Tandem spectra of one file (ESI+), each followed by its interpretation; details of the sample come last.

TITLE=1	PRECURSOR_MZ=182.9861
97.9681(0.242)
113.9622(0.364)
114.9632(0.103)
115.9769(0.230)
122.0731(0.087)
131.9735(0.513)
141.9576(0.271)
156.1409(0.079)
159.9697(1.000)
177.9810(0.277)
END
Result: Reads as inorganic or metal-containing ion. (p = 0.80). RT 55 s.

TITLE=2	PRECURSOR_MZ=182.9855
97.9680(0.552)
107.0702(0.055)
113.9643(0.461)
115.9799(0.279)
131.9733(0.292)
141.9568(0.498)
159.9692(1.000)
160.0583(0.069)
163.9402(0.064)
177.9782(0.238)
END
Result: Reads as inorganic or metal-containing ion. (p = 0.80). RT 56 s.

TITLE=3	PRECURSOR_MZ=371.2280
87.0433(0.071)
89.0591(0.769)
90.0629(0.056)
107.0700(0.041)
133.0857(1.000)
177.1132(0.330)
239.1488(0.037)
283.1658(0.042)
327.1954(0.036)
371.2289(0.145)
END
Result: Likely Octaethylene glycol, OCCOCCOCCOCCOCCOCCOCCOCCO (C16H34O9, [M+H]+). (p = 0.90). RT 61 s.
Peaks:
  371.2289 = C16H35O9+ (precursor)
  133.0857 = C6H13O3+ (*CCOCCOCCO)
  107.0700 = C4H11O3+ (*OCCOCCO)
  89.0591 = C4H9O2+ (*CCOCCO)
  87.0433 = C4H7O2+
Ranked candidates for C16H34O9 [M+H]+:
  Octaethylene glycol, OCCOCCOCCOCCOCCOCCOCCOCCO, p=0.90
  something else, p=0.10

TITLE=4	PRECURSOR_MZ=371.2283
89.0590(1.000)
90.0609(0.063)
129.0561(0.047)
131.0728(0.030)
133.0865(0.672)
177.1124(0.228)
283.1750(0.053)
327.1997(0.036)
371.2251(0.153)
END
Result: Likely Octaethylene glycol, OCCOCCOCCOCCOCCOCCOCCOCCO (C16H34O9, [M+H]+). Likely class: Organooxygen compounds. (p = 0.89). RT 62 s.
Peaks:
  371.2251 = C16H35O9+ (precursor)
  283.1750 = C12H27O7+ (*OCCOCCOCCOCCOCCOCCO)
  177.1124 = C8H17O4+ (*CCOCCOCCOCCO)
  133.0865 = C6H13O3+ (*CCOCCOCCO)
  89.0590 = C4H9O2+ (*CCOCCO)
Ranked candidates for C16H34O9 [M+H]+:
  Octaethylene glycol, OCCOCCOCCOCCOCCOCCOCCOCCO, p=0.89
  something else, p=0.11

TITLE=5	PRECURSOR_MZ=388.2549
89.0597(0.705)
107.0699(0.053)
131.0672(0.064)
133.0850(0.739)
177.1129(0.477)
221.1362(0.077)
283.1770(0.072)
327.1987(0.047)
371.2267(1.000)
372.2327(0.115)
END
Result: Likely Octaethylene glycol, OCCOCCOCCOCCOCCOCCOCCOCCO (C16H34O9, [M+NH4]+). (p = 0.89). RT 62 s.
Peaks:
  371.2267 = C16H35O9+
  327.1987 = C14H31O8+ (*OCCOCCOCCOCCOCCOCCOCCO)
  177.1129 = C8H17O4+ (*CCOCCOCCOCCO)
  133.0850 = C6H13O3+ (*CCOCCOCCO)
  107.0699 = C4H11O3+ (*OCCOCCO)
  89.0597 = C4H9O2+ (*CCOCCO)
Ranked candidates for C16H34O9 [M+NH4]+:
  Octaethylene glycol, OCCOCCOCCOCCOCCOCCOCCOCCO, p=0.89
  something else, p=0.11

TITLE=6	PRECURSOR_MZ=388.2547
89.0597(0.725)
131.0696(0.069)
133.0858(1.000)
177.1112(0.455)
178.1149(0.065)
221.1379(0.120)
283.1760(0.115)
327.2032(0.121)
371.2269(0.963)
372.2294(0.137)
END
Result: Likely Octaethylene glycol, OCCOCCOCCOCCOCCOCCOCCOCCO (C16H34O9, [M+NH4]+). Likely class: Organooxygen compounds. (p = 0.89). RT 63 s.
Peaks:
  371.2269 = C16H35O9+
  283.1760 = C12H27O7+ (*OCCOCCOCCOCCOCCOCCO)
  177.1112 = C8H17O4+ (*CCOCCOCCOCCO)
  133.0858 = C6H13O3+ (*CCOCCOCCO)
  131.0696 = C6H11O3+
  89.0597 = C4H9O2+ (*CCOCCO)
Ranked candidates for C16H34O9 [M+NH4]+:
  Octaethylene glycol, OCCOCCOCCOCCOCCOCCOCCOCCO, p=0.89
  something else, p=0.11

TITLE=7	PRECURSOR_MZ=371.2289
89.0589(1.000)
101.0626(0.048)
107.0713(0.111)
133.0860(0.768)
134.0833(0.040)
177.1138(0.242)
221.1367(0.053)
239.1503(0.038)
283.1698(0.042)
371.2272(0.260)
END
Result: Ion formula probably C16H35O9+. This scan alone may not settle the call. (p = 0.78). RT 63 s.
Peaks:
  371.2272 = C16H35O9+ (precursor)
  221.1367 = C10H21O5+
  133.0860 = C6H13O3+
  89.0589 = C4H9O2+

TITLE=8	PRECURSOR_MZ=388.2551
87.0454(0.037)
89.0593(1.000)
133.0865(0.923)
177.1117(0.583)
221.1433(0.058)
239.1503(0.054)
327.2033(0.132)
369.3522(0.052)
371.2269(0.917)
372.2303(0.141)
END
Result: Likely Octaethylene glycol, OCCOCCOCCOCCOCCOCCOCCOCCO (C16H34O9, [M+NH4]+). (p = 0.89). RT 64 s.
Peaks:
  371.2269 = C16H35O9+
  177.1117 = C8H17O4+ (*CCOCCOCCOCCO)
  133.0865 = C6H13O3+ (*CCOCCOCCO)
  89.0593 = C4H9O2+ (*CCOCCO)
Ranked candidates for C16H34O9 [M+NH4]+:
  Octaethylene glycol, OCCOCCOCCOCCOCCOCCOCCOCCO, p=0.89
  something else, p=0.11

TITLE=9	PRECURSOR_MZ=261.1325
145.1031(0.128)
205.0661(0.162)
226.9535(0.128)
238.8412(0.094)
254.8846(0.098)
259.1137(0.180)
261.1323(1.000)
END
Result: Ion formula probably C10H22NaO6+. Another ion of the same compound would help confirm this. RT 72 s.

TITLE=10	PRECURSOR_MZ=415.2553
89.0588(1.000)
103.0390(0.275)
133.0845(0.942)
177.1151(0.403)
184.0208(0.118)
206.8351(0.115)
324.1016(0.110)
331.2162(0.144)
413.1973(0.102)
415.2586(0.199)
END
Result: Tentatively Nonaethylene glycol, OCCOCCOCCOCCOCCOCCOCCOCCOCCO (C18H38O10, [M+H]+). RT 72 s.

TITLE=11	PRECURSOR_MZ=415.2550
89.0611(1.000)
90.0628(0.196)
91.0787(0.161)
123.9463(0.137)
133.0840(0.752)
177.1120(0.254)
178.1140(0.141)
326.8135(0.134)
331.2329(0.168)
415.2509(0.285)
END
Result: Ion formula C18H39O10+; adduct and structure open. This scan alone may not settle the call. Much of the strong signal is not assigned to this ion. RT 73 s.

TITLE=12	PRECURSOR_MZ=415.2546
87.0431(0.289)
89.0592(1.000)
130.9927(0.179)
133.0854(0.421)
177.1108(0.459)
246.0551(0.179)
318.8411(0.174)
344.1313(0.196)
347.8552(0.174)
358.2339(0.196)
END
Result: Likely Nonaethylene glycol, OCCOCCOCCOCCOCCOCCOCCOCCOCCO (C18H38O10, [M+H]+). Much of the strong signal is not assigned to this ion. RT 74 s.

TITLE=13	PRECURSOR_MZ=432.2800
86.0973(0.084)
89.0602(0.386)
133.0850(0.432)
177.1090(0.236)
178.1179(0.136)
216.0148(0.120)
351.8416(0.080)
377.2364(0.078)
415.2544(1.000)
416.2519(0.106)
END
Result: Ion formula probably C18H42NO10+. This scan alone may not settle the call. (p = 0.81). RT 82 s.
Peaks:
  415.2544 = C18H39O10+
  133.0850 = C6H13O3+
  89.0602 = C4H9O2+
  86.0973 = C5H12N+

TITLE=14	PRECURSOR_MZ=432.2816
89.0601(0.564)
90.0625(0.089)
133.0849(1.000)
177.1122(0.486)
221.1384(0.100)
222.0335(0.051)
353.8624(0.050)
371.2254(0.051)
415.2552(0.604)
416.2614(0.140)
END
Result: Likely Nonaethylene glycol, OCCOCCOCCOCCOCCOCCOCCOCCOCCO (C18H38O10, [M+NH4]+). (p = 0.82). RT 83 s.
Peaks:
  415.2552 = C18H39O10+
  371.2254 = C16H35O9+ (*OCCOCCOCCOCCOCCOCCOCCOCCO)
  221.1384 = C10H21O5+ (*CCOCCOCCOCCOCCO)
  177.1122 = C8H17O4+ (*CCOCCOCCOCCO)
  133.0849 = C6H13O3+ (*CCOCCOCCO)
  89.0601 = C4H9O2+ (*CCOCCO)
Ranked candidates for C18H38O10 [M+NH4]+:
  Nonaethylene glycol, OCCOCCOCCOCCOCCOCCOCCOCCOCCO, p=0.82
  something else, p=0.18

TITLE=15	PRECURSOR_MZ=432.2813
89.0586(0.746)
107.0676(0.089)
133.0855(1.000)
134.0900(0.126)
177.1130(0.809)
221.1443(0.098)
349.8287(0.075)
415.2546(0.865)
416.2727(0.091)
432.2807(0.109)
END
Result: Likely Nonaethylene glycol, OCCOCCOCCOCCOCCOCCOCCOCCOCCO or a close isomer (C18H38O10, [M+NH4]+). (p = 0.86). RT 84 s.
Peaks:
  432.2807 = C18H42NO10+ (precursor)
  415.2546 = C18H39O10+
  177.1130 = C8H17O4+
  133.0855 = C6H13O3+
  89.0586 = C4H9O2+
Ranked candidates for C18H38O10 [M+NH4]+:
  Nonaethylene glycol, OCCOCCOCCOCCOCCOCCOCCOCCOCCO, p=0.37
  something else, p=0.63

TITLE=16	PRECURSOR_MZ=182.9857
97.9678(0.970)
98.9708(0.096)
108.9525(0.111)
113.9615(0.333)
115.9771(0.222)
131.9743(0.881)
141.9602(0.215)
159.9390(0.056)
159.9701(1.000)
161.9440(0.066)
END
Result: Reads as inorganic or metal-containing ion. (p = 0.80). RT 87 s.

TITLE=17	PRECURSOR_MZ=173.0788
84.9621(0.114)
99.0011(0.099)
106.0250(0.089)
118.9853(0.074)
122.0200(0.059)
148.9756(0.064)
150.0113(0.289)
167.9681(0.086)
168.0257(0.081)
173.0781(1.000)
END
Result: Ion formula probably C6H14NaO4+. Another ion of the same compound would help confirm this. RT 87 s.

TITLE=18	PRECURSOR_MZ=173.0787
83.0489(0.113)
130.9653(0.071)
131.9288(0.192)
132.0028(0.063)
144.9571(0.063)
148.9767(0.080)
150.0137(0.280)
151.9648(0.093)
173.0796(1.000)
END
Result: Ion formula probably C6H14NaO4+. Another ion of the same compound would help confirm this. RT 88 s.

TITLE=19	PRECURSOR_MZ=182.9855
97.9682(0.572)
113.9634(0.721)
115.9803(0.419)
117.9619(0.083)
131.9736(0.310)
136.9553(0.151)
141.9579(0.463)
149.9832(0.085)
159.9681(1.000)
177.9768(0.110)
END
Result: Reads as inorganic or metal-containing ion. (p = 0.80). RT 88 s.

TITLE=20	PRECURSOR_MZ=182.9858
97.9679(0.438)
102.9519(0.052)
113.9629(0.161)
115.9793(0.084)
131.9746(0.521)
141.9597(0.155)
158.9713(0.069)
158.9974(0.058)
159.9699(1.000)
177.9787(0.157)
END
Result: Reads as inorganic or metal-containing ion. (p = 0.80). RT 89 s.

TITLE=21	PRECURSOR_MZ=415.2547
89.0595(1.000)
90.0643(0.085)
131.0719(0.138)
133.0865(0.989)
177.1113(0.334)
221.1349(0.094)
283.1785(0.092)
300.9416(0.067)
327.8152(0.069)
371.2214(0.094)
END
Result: Likely Nonaethylene glycol, OCCOCCOCCOCCOCCOCCOCCOCCOCCO (C18H38O10, [M+H]+). This scan alone may not settle the call. (p = 0.89). RT 90 s.
Peaks:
  177.1113 = C8H17O4+ (*CCOCCOCCOCCO)
  133.0865 = C6H13O3+ (*CCOCCOCCO)
  89.0595 = C4H9O2+ (*CCOCCO)
Ranked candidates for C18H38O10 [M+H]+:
  Nonaethylene glycol, OCCOCCOCCOCCOCCOCCOCCOCCOCCO, p=0.89
  something else, p=0.11

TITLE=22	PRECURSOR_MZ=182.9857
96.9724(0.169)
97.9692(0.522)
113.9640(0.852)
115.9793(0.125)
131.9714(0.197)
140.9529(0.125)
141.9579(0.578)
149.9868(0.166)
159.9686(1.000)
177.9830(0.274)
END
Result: Reads as inorganic or metal-containing ion. (p = 0.80). RT 90 s.

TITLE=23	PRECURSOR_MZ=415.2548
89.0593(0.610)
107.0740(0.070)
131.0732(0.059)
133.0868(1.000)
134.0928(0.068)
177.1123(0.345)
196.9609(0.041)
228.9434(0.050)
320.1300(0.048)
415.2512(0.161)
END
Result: Ion formula C18H39O10+; adduct and structure open. This scan alone may not settle the call. RT 91 s.

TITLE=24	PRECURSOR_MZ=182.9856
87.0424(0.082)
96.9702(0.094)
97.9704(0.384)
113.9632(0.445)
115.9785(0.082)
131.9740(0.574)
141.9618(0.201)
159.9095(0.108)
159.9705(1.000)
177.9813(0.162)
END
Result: Reads as inorganic or metal-containing ion. (p = 0.80). RT 91 s.

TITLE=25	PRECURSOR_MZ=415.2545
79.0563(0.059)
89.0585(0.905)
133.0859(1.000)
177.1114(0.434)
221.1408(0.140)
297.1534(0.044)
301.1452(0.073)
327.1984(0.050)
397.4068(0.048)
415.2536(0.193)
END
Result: Likely Nonaethylene glycol, OCCOCCOCCOCCOCCOCCOCCOCCOCCO (C18H38O10, [M+H]+). (p = 0.82). RT 92 s.
Peaks:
  415.2536 = C18H39O10+ (precursor)
  297.1534 = C12H25O8+
  177.1114 = C8H17O4+ (*CCOCCOCCOCCO)
  133.0859 = C6H13O3+ (*CCOCCOCCO)
  89.0585 = C4H9O2+ (*CCOCCO)
Ranked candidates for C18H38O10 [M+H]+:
  Nonaethylene glycol, OCCOCCOCCOCCOCCOCCOCCOCCOCCO, p=0.82
  something else, p=0.18

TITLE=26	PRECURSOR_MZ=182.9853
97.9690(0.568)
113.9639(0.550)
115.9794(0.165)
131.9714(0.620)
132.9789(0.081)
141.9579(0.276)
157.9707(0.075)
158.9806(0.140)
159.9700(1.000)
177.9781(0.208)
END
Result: Reads as inorganic or metal-containing ion. (p = 0.80). RT 92 s.

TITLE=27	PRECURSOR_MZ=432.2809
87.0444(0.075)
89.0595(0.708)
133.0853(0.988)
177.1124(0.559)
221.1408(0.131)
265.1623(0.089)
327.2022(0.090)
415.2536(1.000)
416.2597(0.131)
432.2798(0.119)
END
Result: Likely Nonaethylene glycol, OCCOCCOCCOCCOCCOCCOCCOCCOCCO (C18H38O10, [M+NH4]+). Likely class: Organooxygen compounds. (p = 0.85). RT 95 s.
Peaks:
  432.2798 = C18H42NO10+ (precursor)
  415.2536 = C18H39O10+
  327.2022 = C14H31O8+ (*OCCOCCOCCOCCOCCOCCOCCO)
  221.1408 = C13H19NO2+•
  177.1124 = C8H17O4+ (*CCOCCOCCOCCO)
  133.0853 = C6H13O3+ (*CCOCCOCCO)
  89.0595 = C4H9O2+ (*CCOCCO)
  87.0444 = C4H7O2+
Ranked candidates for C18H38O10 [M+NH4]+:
  Nonaethylene glycol, OCCOCCOCCOCCOCCOCCOCCOCCOCCO, p=0.85
  something else, p=0.15

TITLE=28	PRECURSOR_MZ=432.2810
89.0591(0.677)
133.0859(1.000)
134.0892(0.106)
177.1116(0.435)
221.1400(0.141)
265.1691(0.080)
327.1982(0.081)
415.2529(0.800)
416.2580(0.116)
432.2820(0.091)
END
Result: Likely Nonaethylene glycol, OCCOCCOCCOCCOCCOCCOCCOCCOCCO (C18H38O10, [M+NH4]+). (p = 0.85). RT 96 s.
Peaks:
  432.2820 = C18H42NO10+ (precursor)
  415.2529 = C18H39O10+
  221.1400 = C13H19NO2+•
  177.1116 = C8H17O4+ (*CCOCCOCCOCCO)
  133.0859 = C6H13O3+ (*CCOCCOCCO)
  89.0591 = C4H9O2+ (*CCOCCO)
Ranked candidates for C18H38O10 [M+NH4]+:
  Nonaethylene glycol, OCCOCCOCCOCCOCCOCCOCCOCCOCCO, p=0.85
  something else, p=0.15

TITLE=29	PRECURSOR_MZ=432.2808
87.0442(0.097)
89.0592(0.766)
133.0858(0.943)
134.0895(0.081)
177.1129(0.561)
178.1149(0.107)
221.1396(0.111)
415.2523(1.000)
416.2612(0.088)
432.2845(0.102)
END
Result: Likely Nonaethylene glycol, OCCOCCOCCOCCOCCOCCOCCOCCOCCO (C18H38O10, [M+NH4]+). (p = 0.85). RT 98 s.
Peaks:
  432.2845 = C18H42NO10+ (precursor)
  415.2523 = C18H39O10+
  221.1396 = C13H19NO2+•
  177.1129 = C8H17O4+ (*CCOCCOCCOCCO)
  133.0858 = C6H13O3+ (*CCOCCOCCO)
  89.0592 = C4H9O2+ (*CCOCCO)
  87.0442 = C4H7O2+
Ranked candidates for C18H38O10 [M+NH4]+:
  Nonaethylene glycol, OCCOCCOCCOCCOCCOCCOCCOCCOCCO, p=0.85
  something else, p=0.15

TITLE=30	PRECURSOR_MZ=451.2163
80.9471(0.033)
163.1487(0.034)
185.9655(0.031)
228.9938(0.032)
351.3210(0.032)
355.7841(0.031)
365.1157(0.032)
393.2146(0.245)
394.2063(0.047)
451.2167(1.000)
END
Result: Ion formula probably C25H31N4O2S+. RT 99 s.

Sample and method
Organism or sample type: Homo sapiens
Mass spectrometer: maXis
Run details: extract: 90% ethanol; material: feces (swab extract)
Study: AMG 500 09202016
Accession: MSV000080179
